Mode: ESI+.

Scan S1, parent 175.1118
175.1116 100 C12H15O+ precursor
170.1845 2
169.0663 4
160.0890 7 C11H12O+•
157.1012 10 C12H13+ (loss of H2O)
147.1180 4
147.0805 10 C10H11O+ (loss of C2H4)
147.0440 4
142.0780 2 C11H10+•
139.0960 2
133.1015 5 C10H13+ (loss of C2H2O)
133.0655 4 C9H9O+ (loss of C3H6)
131.0856 3 C10H11+ (loss of C2H4O)
129.0707 4 C10H9+ (loss of C2H6O)
121.0660 2
119.0857 9 C9H11+ (loss of C3H4O)
118.9088 2
105.0702 3 C8H9+ (loss of C4H6O)
99.0160 2
98.0898 2
67.9873 2
62.9553 2
57.8896 2
Result: Ion formula C12H15O+; adduct and structure open. This scan alone may not settle the call. Confidence 0.98. Eluted at 25.6 min.

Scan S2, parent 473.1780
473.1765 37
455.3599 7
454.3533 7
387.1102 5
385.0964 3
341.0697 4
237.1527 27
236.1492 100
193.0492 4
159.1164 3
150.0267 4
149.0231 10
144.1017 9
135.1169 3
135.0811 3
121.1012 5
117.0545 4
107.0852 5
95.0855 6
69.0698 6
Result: Tentative composition C23H30NaO9+. This scan alone may not settle the call. Eluted at 18.0 min.

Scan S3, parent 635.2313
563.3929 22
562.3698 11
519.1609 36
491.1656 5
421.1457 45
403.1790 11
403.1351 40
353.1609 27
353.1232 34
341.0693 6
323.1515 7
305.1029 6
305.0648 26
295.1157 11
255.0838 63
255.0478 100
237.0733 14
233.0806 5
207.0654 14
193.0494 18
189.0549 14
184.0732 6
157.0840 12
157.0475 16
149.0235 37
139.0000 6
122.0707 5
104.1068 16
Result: Low-mass fragments fit 122.0707 C6H8N3+, 104.1068 C5H14NO+. No confident formula. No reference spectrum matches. Eluted at 16.1 min.

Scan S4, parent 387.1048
387.1055 100 C18H20NaO8+ precursor
369.2289 8
315.2159 7
313.1455 8
295.1356 6
267.1381 8
263.1429 7
257.0786 36 C13H14NaO4+
239.1429 6
235.0960 29 C13H15O4+
213.1269 6 C15H17O+
211.1113 6 C15H15O+
197.0947 6
187.1112 6 C13H15O+
171.0049 11
159.1167 8 C12H15+
157.1009 7 C12H13+
153.0157 8 C5H6NaO4+
151.0754 7 C9H11O2+
151.0276 6
150.0266 9
149.0232 41 C8H5O3+
124.0865 6
123.0788 6 C6H12NaO+
121.1009 6 C9H13+
119.0853 7 C9H11+
95.0854 6 C7H11+
69.0695 8 C5H9+
Result: Tentative composition C18H20NaO8+. Confidence 0.87. Eluted at 14.3 min.

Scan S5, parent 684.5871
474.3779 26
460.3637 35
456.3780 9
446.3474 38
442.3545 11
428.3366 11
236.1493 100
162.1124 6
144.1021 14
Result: Low-mass fragments fit 162.1124 C7H16NO3+, 144.1021 C7H14NO2+. No confident formula. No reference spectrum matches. Eluted at 24.0 min.

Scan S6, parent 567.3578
167.0927 24 C7H11N4O+
154.0435 11 C6H8N3S+
149.0822 26 C7H9N4+
139.0980 8 C6H11N4+
123.0793 6
122.0712 100 C6H8N3+
115.0211 11 C5H7OS+
Result: Tentative composition C29H51N4O5S+. Confidence 0.54. Eluted at 13.6 min.

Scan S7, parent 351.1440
351.1429 5 C18H23O7+ precursor
283.0815 25 C13H15O7+ (loss of C5H8)
261.1130 7 C15H17O4+ (loss of C3H6O3)
217.0862 95 C13H13O3+
207.0655 37 C11H11O4+
193.0497 10 C10H9O4+
163.0392 100 C9H7O3+
149.0235 41 C8H5O3+
117.0546 8 C5H9O3+
69.0698 17 C5H9+
Result: Likely formula C18H22O7 ([M+H]+, ion C18H23O7+). Class: Benzene and substituted derivatives. Confidence 0.83. Eluted at 13.3 min.

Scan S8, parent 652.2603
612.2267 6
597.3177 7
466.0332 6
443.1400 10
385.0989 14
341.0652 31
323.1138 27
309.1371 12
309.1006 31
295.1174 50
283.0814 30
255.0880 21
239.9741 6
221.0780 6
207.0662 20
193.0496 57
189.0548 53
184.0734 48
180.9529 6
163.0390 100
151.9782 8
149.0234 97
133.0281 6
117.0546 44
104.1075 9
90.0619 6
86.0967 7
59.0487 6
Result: Low-mass fragments fit 117.0546 C5H9O3+, 104.1075 C5H14NO+, 86.0967 C5H12N+, 59.0487 C3H7O+. No confident formula. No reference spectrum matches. Eluted at 16.4 min.

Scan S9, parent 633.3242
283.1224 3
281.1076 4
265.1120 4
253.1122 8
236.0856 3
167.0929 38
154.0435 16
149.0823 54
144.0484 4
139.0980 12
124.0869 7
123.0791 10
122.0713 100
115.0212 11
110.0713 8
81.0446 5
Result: Low-mass fragments fit 167.0929 C7H11N4O+, 149.0823 C7H9N4+, 139.0980 C6H11N4+, 124.0869 C6H10N3+, 122.0713 C6H8N3+, 110.0713 C5H8N3+. No confident formula. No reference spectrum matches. Eluted at 15.0 min.

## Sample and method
Source given for the study: environmental samples
Acquired on: Q Exactive
Preparation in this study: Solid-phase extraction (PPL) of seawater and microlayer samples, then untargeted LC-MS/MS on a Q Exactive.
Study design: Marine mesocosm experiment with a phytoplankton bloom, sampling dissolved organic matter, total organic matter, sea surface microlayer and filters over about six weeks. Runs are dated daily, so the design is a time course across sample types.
Setting: seaspray mesocosm
Material: total organic matter
Extract: solid-phase extraction (PPL)
Project: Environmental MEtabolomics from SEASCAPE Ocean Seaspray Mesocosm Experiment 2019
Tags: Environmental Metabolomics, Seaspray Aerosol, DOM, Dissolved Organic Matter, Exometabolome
